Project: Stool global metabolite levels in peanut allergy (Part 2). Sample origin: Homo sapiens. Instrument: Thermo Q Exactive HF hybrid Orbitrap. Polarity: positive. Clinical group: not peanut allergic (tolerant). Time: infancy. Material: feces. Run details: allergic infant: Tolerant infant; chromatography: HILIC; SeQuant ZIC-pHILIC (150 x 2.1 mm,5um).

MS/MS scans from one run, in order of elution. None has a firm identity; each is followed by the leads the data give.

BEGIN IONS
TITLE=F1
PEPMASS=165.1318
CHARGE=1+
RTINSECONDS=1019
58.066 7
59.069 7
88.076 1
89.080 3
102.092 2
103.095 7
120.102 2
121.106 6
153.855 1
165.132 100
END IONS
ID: The ion is C7H18NO3+. The selected precursor is its M+1 isotope peak.

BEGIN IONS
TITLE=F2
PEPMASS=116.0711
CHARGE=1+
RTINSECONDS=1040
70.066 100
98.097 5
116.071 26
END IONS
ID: The ion is C5H10NO2+. A better scan would help confirm this.
Chance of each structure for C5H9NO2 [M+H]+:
- Proline, O=C(O)C1CCCN1 0.31
- Allylglycine, C=CCC(N)C(=O)O 0.03
- other 0.66
Peak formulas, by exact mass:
- m/z 116.071 precursor
- m/z 70.066 C4H8N+ (CH2O2 lost)

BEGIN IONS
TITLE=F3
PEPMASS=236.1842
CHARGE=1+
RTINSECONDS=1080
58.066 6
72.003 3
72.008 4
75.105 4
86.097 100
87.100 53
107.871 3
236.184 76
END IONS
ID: Likely formula C14H22N2O ([M+H]+, ion C14H23N2O+). The selected precursor is its M+1 isotope peak.

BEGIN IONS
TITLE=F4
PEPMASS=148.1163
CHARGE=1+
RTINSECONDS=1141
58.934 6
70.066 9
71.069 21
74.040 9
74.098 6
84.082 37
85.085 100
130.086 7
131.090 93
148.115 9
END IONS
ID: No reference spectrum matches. No confident formula. Neutral losses: NH3 to 131.090.

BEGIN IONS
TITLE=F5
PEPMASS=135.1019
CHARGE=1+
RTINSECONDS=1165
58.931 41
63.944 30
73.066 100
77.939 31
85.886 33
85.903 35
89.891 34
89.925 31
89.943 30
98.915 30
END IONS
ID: Tentative composition C6H15O3+. A better scan would help confirm this. Some main peaks are unassigned, so the spectrum may be mixed.

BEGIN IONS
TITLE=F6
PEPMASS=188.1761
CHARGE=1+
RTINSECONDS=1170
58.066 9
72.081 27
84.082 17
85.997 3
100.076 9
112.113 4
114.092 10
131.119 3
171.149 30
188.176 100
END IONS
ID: Likely N1-Acetylspermidine, CC(=O)NCCCNCCCCN (C9H21N3O, [M+H]+). Likely class: Carboximidic acids and derivatives.
Chance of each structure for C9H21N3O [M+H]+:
- N1-Acetylspermidine, CC(=O)NCCCNCCCCN 0.86
- other 0.14
Peak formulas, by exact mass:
- m/z 188.176 precursor
- m/z 171.149 C9H19N2O+ (NH3 lost)
- m/z 131.119 C6H15N2O+ (piece *CNCCCNC(C)=O)
- m/z 114.092 C6H12NO+ (C3H10N2 lost)
- m/z 112.113 C7H14N+ (C2H8N2O lost)
- m/z 100.076 C5H10NO+ (piece *CCCNC(C)=O)
- m/z 84.082 C5H10N+
- m/z 72.081 C4H10N+ (piece *CCCCN)
- m/z 58.066 C3H8N+

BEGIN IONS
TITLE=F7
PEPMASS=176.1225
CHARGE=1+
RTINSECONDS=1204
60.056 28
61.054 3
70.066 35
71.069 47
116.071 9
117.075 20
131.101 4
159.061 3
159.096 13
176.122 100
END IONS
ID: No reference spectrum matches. No confident formula. Neutral losses: NH3 to 159.096. By mass alone: 70.066 C4H8N+. Commonly read as 70.066 (proline immonium), though other structures fit.

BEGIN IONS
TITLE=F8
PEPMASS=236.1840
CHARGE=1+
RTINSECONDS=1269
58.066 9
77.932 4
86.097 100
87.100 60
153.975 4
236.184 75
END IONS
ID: Likely formula C14H22N2O ([M+H]+, ion C14H23N2O+). The selected precursor is its M+1 isotope peak.

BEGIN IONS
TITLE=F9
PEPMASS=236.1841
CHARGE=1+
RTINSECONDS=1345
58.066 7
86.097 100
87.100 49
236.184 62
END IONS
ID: Likely formula C14H22N2O ([M+H]+, ion C14H23N2O+). The selected precursor is its M+1 isotope peak.

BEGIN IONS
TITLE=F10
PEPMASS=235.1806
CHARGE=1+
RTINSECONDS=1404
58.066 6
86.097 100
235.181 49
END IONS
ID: Likely formula C14H22N2O ([M+H]+, ion C14H23N2O+).
Peak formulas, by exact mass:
- m/z 235.181 precursor
- m/z 86.097 C5H12N+
- m/z 58.066 C3H8N+

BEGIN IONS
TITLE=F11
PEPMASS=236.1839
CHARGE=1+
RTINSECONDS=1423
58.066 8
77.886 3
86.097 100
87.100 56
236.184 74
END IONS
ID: Likely formula C14H22N2O ([M+H]+, ion C14H23N2O+). The selected precursor is its M+1 isotope peak.

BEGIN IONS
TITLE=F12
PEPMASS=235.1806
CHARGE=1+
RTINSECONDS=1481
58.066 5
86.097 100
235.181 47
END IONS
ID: Likely formula C14H22N2O ([M+H]+, ion C14H23N2O+).
Peak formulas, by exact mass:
- m/z 235.181 precursor
- m/z 86.097 C5H12N+
- m/z 58.066 C3H8N+

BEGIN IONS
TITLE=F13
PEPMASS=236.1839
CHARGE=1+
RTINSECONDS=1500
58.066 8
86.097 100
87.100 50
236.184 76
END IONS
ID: Likely formula C14H22N2O ([M+H]+, ion C14H23N2O+). The selected precursor is its M+1 isotope peak.

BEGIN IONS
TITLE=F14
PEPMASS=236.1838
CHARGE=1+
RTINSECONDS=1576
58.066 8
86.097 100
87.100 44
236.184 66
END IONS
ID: Likely formula C14H22N2O ([M+H]+, ion C14H23N2O+). The selected precursor is its M+1 isotope peak.

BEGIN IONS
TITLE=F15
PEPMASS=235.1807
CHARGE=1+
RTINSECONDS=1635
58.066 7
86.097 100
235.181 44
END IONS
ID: Likely formula C14H22N2O ([M+H]+, ion C14H23N2O+).
Peak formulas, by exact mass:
- m/z 235.181 precursor
- m/z 86.097 C5H12N+
- m/z 58.066 C3H8N+

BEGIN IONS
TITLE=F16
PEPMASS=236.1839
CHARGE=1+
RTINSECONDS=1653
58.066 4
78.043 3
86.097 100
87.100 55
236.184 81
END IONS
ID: Likely formula C14H22N2O ([M+H]+, ion C14H23N2O+). The selected precursor is its M+1 isotope peak.

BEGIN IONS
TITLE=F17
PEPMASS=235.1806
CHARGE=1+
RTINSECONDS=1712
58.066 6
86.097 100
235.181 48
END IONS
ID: Likely formula C14H22N2O ([M+H]+, ion C14H23N2O+).
Peak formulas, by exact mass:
- m/z 235.181 precursor
- m/z 86.097 C5H12N+
- m/z 58.066 C3H8N+

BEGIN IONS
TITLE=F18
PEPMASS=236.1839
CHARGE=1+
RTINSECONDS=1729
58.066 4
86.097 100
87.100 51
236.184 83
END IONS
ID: Likely formula C14H22N2O ([M+H]+, ion C14H23N2O+). The selected precursor is its M+1 isotope peak.

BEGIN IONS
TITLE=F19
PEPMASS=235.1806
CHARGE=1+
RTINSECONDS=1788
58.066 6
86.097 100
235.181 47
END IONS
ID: Likely formula C14H22N2O ([M+H]+, ion C14H23N2O+).
Peak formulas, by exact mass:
- m/z 235.181 precursor
- m/z 86.097 C5H12N+
- m/z 58.066 C3H8N+
